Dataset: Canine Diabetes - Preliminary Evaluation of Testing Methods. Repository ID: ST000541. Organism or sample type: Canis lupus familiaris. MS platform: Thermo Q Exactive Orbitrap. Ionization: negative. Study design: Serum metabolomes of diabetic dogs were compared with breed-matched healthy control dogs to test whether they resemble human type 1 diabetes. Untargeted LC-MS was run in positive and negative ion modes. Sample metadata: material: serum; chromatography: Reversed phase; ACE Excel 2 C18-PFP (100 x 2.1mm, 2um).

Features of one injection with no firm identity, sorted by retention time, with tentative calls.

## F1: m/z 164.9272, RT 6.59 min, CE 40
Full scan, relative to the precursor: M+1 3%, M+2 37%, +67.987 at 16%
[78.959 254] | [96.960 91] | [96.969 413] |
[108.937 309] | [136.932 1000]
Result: Likely inorganic or metal-containing ion. (p = 0.80)

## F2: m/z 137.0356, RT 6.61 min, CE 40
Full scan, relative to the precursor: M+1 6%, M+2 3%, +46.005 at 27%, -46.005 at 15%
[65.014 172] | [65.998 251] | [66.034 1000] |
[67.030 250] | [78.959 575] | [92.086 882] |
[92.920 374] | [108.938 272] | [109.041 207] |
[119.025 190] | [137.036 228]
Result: Composition C6H5N2O2-; not identified further.

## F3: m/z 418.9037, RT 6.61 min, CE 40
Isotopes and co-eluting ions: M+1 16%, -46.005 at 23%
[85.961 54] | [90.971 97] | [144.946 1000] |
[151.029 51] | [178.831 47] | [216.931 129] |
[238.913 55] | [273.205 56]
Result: Likely inorganic or metal-containing ion. (p = 0.80)

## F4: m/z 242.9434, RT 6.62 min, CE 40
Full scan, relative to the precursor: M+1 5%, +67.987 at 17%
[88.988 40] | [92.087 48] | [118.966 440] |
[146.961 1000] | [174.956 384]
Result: Likely inorganic or metal-containing ion. (p = 0.80)

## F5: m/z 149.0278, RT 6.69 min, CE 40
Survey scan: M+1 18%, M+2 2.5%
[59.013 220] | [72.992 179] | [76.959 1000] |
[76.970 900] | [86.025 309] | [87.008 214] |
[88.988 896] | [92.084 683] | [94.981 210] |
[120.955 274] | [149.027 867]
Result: Formula: undetermined. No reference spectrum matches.

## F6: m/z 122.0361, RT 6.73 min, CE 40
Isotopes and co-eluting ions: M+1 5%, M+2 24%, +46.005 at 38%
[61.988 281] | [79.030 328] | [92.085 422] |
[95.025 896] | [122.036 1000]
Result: Ion formula probably C5H4N3O-. This scan alone may not settle the call. (p = 0.82).
Peak assignments: 122.036 = C5H4N3O- (precursor) | 95.025 = C4H3N2O- (HCN lost) | 79.030 = C4H3N2- (HNCO lost)

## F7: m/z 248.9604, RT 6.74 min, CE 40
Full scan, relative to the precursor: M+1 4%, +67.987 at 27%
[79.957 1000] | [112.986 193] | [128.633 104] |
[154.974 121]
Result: Likely inorganic or metal-containing ion. This scan alone may not settle the call. (p = 0.78)

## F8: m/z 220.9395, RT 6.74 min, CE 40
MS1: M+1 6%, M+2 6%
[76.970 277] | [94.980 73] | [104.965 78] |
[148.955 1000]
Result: Likely inorganic or metal-containing ion. (p = 0.80)

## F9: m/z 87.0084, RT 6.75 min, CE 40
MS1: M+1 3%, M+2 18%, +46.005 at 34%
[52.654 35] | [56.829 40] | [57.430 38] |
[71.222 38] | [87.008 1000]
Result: Ion formula probably C3H3O3-. This ion alone may not settle the call.

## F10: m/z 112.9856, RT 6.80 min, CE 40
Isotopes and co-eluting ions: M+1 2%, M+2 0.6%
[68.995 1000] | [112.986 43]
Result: Likely Trifluoroacetic acid, O=C(O)C(F)(F)F (C2HF3O2, [M-H]-). This scan alone may not settle the call. (p = 0.77).
Peak assignments: 112.986 = C2F3O2- (precursor) | 68.995 = CF3- (CO2 lost)
Ranked candidates for C2HF3O2 [M-H]-: 0.77 Trifluoroacetic acid, O=C(O)C(F)(F)F | 0.23 none of these

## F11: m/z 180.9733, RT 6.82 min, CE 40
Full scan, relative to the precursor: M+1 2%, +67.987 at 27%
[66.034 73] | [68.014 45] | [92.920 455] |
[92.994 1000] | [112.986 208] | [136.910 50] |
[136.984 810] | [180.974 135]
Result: Likely inorganic or metal-containing ion. (p = 0.80)

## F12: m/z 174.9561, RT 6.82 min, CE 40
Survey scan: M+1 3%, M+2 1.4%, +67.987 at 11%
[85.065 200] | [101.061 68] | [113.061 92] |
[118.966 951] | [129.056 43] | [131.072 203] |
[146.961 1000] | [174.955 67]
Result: Probably not a sample metabolite as such: calcium adduct ion, CaC3H3O6-. (p = 0.89)

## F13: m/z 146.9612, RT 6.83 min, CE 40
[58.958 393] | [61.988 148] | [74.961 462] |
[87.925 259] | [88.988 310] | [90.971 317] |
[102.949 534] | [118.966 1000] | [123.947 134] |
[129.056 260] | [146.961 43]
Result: Likely inorganic or metal-containing ion. (p = 0.80) The spectrum may be mixed.

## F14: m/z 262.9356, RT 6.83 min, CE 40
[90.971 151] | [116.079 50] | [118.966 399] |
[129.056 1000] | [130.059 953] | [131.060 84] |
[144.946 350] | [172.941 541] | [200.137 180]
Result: Likely inorganic or metal-containing ion. This scan alone may not settle the call. (p = 0.78) The spectrum may be mixed.

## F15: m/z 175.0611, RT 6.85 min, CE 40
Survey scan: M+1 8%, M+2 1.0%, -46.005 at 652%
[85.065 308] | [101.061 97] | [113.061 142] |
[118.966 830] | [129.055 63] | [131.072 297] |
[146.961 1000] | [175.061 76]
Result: Composition C7H11O5-; not identified further. Much of the strong signal is not assigned to this ion.

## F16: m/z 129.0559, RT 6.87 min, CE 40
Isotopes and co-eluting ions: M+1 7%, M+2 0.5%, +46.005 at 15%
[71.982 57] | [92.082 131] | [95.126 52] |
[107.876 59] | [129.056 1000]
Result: Ion formula probably C6H9O3-.

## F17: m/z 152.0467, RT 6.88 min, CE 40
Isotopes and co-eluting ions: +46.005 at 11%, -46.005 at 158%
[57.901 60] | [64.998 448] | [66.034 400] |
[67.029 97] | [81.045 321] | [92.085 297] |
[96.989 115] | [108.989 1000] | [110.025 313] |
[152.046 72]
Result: Ion formula probably C6H6N3O2-. Much of the strong signal is not assigned to this ion.

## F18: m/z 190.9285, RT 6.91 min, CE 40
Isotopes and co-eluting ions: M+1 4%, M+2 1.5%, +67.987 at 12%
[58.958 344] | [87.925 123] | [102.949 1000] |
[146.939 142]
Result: Likely inorganic or metal-containing ion. (p = 0.80)

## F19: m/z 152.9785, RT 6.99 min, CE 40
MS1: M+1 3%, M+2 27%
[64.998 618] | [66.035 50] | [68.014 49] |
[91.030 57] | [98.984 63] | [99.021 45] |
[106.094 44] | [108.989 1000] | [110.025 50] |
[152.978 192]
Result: Likely inorganic or metal-containing ion. This scan alone may not settle the call. (p = 0.76)

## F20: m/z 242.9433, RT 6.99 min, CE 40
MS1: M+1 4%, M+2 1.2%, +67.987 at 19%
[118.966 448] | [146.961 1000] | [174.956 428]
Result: Likely inorganic or metal-containing ion. (p = 0.80)

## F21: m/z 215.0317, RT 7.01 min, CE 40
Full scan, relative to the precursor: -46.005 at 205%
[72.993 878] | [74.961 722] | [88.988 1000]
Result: Likely inorganic or metal-containing ion. (p = 0.80)

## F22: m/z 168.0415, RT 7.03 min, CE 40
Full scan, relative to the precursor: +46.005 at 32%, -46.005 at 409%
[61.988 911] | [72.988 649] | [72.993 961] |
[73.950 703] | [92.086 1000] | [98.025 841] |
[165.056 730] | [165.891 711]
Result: Ion formula probably C6H6N3O3-. This scan alone may not settle the call. Much of the strong signal is not assigned to this ion.
